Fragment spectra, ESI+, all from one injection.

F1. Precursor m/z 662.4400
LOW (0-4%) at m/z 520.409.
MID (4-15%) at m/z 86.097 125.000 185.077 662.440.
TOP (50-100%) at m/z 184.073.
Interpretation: Probably PS O-28:2, C34H64NO9P, as [M+H]+. Confidence 0.74. Elutes at 5.6 min.
Assigned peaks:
  662.440 C34H65NO9P+ (precursor)
  184.073 C5H15NO4P+
  125.000 C2H6O4P+
  86.097 C5H12N+

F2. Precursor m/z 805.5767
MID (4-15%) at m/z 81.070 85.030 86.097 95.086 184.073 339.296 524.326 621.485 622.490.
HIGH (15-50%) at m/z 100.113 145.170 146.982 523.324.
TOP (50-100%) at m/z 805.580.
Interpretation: By mass alone: 145.170 C8H21N2+, 100.113 C6H14N+, 95.086 C7H11+, 86.097 C5H12N+, 81.070 C6H9+. Elutes at 6.1 min.

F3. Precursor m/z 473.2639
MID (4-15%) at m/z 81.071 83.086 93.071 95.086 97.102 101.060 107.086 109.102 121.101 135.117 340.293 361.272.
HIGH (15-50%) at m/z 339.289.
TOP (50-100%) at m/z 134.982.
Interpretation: [M+Na]+ of C22H43O7P; a weak lead is CCCCCCCCC=CCCCCCCCC(=O)OCC(O)COP(=O)(O)OC or something close to it. Likely class: Glycerophospholipids. Confidence 0.52. Elutes at 5.6 min.
Chance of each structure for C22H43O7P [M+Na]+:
  0.36 CCCCCCCCC=CCCCCCCCC(=O)OCC(O)COP(=O)(O)OC
  0.16 CCCCCCCCC=CCCCCCCCC(=O)OC(CO)COP(=O)(O)OC
  0.48 other
Assigned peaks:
  361.272 C21H38NaO3+ (loss of CH5O4P)
  339.289 C21H39O3+ (loss of CH4NaO4P)
  135.117 C10H15+
  134.982 CH5NaO4P+
  121.101 C9H13+
  109.102 C8H13+
  107.086 C8H11+
  101.060 C5H9O2+
  97.102 C7H13+
  95.086 C7H11+
  93.071 C7H9+
  83.086 C6H11+
  81.071 C6H9+

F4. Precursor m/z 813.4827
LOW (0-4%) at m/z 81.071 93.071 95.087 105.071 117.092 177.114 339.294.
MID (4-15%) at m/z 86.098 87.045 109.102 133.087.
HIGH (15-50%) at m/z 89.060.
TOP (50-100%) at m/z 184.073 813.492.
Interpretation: By mass alone: 109.102 C8H13+, 89.060 C4H9O2+. Commonly read as 89.060 (polyethylene glycol unit), though other structures fit. Elutes at 6.2 min.

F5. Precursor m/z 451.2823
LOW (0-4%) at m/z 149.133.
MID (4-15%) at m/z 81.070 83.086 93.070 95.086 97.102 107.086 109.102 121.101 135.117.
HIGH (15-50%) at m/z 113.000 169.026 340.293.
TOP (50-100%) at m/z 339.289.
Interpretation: [M+H]+ of C22H43O7P; a weak lead is CCCCCCCCC=CCCCCCCCC(=O)OCC(O)COP(=O)(O)OC or something close to it. Confidence 0.63. Elutes at 5.6 min.
Chance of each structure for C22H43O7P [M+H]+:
  0.63 CCCCCCCCC=CCCCCCCCC(=O)OCC(O)COP(=O)(O)OC
  0.08 CCCCCCCCC=CCCCCCCCC(=O)OC(CO)COP(=O)(O)OC
  0.29 other
Assigned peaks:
  339.289 C21H39O3+ (loss of CH5O4P)
  169.026 C4H10O5P+
  135.117 C10H15+
  121.101 C9H13+
  113.000 CH6O4P+
  109.102 C8H13+
  107.086 C8H11+
  97.102 C7H13+
  95.086 C7H11+
  93.070 C7H9+
  83.086 C6H11+
  81.070 C6H9+

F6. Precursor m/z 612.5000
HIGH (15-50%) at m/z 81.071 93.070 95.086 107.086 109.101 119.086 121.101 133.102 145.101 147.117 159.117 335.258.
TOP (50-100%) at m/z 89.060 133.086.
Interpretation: By mass alone: 159.117 C12H15+, 147.117 C11H15+, 145.101 C11H13+, 133.102 C10H13+, 133.086 C6H13O3+, 121.101 C9H13+, 119.086 C9H11+, 109.101 C8H13+, 107.086 C8H11+, 95.086 C7H11+, 93.070 C7H9+, 89.060 C4H9O2+, 81.071 C6H9+. Commonly read as 133.086 (polyethylene glycol unit), 89.060 (polyethylene glycol unit), though other structures fit. Elutes at 6.0 min.

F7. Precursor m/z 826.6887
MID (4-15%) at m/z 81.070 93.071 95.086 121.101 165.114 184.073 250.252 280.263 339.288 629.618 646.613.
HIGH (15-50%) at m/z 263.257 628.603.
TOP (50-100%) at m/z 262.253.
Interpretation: By mass alone: 165.114 C8H13N4+, 121.101 C9H13+, 95.086 C7H11+, 81.070 C6H9+. Elutes at 6.0 min.

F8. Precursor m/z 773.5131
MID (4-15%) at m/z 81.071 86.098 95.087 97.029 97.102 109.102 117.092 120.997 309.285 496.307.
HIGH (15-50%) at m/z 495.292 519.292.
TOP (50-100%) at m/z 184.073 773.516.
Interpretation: By mass alone: 117.092 C6H13O2+, 97.029 C5H5O2+. Elutes at 6.5 min.

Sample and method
Species: Zea mays
Acquired on: Q-Exactive
Run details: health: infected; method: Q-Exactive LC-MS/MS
Title: 3D-Maize I
